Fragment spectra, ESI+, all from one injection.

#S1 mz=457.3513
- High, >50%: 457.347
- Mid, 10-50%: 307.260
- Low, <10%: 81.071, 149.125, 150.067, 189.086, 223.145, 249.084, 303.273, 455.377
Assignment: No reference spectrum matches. No formula scored well. By mass alone: 81.071 C6H9+. Observed at 7.3 min.

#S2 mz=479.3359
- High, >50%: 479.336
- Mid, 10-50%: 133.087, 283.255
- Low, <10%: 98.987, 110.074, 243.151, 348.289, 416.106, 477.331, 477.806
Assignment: Ion formula probably C28H47O6+. This scan alone may not settle the call. Observed at 7.3 min.

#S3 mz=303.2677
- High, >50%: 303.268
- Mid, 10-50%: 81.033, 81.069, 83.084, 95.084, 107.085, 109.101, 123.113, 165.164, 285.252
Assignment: The ion is C21H35O+. Observed at 7.3 min.

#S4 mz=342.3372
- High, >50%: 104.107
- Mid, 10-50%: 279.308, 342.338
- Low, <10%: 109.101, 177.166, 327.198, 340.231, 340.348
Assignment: Ion formula probably C21H44NO2+. Observed at 7.3 min.
Peak formulas, by exact mass: 104.107 C5H14NO+ | 109.101 C8H13+ | 342.338 precursor
Chance of each structure for C21H43NO2 [M+H]+: N-[(2R)-1-hydroxy-3-methylbutan-2-yl]hexadecanamide, CCCCCCCCCCCCCCCC(=O)NC(CO)C(C)C (0.27) | 3-(dimethylamino)propyl hexadecanoate, CCCCCCCCCCCCCCCC(=O)OCCCN(C)C (0.06) | none of these (0.67)

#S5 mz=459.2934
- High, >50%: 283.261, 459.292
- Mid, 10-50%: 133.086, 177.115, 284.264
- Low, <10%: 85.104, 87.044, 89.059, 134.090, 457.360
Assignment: Ion formula probably C24H43O8+. This scan alone may not settle the call. Observed at 7.4 min.
Peak formulas, by exact mass: 87.044 C4H7O2+ | 89.059 C4H9O2+ | 133.086 C6H13O3+ | 283.261 C18H35O2+ (loss of C6H8O6) | 459.292 precursor

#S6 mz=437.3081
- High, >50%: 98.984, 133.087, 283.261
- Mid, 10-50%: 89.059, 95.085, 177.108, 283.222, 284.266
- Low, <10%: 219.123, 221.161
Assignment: Ion formula probably C22H45O8+. This scan alone may not settle the call. Observed at 7.4 min.

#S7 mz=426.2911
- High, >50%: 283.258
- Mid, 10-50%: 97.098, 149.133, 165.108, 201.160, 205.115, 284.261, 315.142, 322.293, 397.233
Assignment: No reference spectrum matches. No formula scored well. By mass alone: 149.133 C11H17+. Observed at 7.4 min.

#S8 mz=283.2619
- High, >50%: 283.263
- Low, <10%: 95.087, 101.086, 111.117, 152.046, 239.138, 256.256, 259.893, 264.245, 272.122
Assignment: The ion is C18H35O2+. This scan alone may not settle the call. Observed at 7.5 min.

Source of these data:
Organism or sample type: Homo sapiens
Instrument: maXis impact HD
Study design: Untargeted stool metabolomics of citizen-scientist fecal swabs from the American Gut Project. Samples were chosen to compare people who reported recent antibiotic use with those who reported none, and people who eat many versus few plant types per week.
Extract: 90% ethanol-water
Material: stool (fecal swab)
Method: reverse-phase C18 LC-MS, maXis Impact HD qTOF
Data set: American Gut Phase 1 - Metabolomics
Repository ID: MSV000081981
